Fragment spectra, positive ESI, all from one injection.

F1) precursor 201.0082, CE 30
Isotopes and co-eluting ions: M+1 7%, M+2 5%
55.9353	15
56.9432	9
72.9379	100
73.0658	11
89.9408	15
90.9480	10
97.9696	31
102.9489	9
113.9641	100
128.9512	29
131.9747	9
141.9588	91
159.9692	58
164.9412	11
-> Likely inorganic or metal-containing ion. Retention 0.7 min.

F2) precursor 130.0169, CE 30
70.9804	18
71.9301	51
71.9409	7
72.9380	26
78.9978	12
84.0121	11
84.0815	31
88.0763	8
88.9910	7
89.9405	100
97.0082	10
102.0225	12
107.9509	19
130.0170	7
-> No confident match or formula. The spectrum may be mixed. Retention 0.7 min.

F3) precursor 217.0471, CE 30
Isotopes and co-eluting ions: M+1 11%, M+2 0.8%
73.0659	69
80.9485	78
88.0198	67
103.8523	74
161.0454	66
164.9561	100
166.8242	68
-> Ion formula probably C5H14O7P+. Much of the strong signal is not assigned to this ion. Retention 0.7 min.

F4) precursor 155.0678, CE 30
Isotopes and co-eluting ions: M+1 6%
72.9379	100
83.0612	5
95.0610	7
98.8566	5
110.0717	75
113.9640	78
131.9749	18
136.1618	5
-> Composition C6H12NaO3+; not identified further. Another ion of the same compound would help confirm this. Much of the strong signal is not assigned to this ion. Retention 0.7 min.

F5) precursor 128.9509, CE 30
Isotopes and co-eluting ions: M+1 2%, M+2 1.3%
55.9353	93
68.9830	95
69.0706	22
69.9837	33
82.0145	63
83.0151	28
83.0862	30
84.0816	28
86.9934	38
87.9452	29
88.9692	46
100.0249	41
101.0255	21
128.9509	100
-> Probably not a sample metabolite as such: iron adduct ion, FeC2H3NO2+. This scan alone may not settle the call. Retention 0.7 min.

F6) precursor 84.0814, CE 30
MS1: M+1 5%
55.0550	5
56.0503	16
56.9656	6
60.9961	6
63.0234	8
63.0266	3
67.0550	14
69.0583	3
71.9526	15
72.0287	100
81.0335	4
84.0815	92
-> Neutral losses: NH3 to 67.0550, C2H4 to 56.0503. By mass alone: 67.0550 C5H7+, 56.0503 C3H6N+, 55.0550 C4H7+. Retention 0.7 min.

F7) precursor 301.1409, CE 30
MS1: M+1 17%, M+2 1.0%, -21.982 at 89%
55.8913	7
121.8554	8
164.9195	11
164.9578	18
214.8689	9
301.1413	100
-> Composition C16H22NaO4+; not identified further. Another ion of the same compound would help confirm this. Retention 0.7 min.

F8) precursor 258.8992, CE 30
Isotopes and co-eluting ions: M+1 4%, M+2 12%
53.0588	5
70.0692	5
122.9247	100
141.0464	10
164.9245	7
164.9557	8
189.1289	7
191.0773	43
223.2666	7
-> Probably not a sample metabolite as such: salt cluster ion, C3H3O6Na2K2+. Retention 0.8 min.

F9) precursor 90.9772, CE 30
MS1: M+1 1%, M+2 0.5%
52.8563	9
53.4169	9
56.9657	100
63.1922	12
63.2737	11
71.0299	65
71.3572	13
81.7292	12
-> Likely inorganic or metal-containing ion. Retention 0.8 min.

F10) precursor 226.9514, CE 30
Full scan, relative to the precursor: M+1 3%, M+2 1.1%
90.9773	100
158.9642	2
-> Probably not a sample metabolite as such: salt cluster ion, C3H3O6Na4+. Retention 0.7 min.

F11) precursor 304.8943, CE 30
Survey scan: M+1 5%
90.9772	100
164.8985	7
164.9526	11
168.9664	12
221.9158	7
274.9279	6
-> Likely inorganic or metal-containing ion. Retention 0.8 min.

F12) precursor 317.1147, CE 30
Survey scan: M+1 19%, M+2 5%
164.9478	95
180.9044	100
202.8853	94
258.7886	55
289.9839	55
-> Composition C16H22KO4+; not identified further. Another ion of the same compound would help confirm this. Much of the strong signal is not assigned to this ion. Retention 0.8 min.

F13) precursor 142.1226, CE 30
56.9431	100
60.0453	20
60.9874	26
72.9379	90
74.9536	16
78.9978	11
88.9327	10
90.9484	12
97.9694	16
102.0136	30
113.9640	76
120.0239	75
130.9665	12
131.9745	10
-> Ion formula probably C8H16NO+. The call may need more than this one scan. Much of the strong signal is not assigned to this ion. The spectrum may be mixed. Retention 0.7 min.

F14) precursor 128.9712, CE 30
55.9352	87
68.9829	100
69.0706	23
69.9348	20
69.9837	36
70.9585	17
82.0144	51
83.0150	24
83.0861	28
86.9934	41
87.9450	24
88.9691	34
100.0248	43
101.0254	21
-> No annotation. The spectrum may be mixed. Retention 0.7 min.

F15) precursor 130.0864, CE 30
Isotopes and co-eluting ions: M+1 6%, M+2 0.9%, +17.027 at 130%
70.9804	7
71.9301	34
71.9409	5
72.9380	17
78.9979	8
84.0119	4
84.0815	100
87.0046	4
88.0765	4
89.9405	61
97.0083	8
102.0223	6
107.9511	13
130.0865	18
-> C6H12NO2+; most likely C6H11NO2 as [M+H]+. No structure assigned. Much of the strong signal is not assigned to this ion. Retention 0.7 min.

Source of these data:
Species: Homo sapiens
Instrument: Thermo Q Exactive Orbitrap
Strain: 5637 bladder cancer cell line
Treatment: normoxia (control)
Material: cultured cells
Time: 24 h
Method: positive mode, reversed phase
Sample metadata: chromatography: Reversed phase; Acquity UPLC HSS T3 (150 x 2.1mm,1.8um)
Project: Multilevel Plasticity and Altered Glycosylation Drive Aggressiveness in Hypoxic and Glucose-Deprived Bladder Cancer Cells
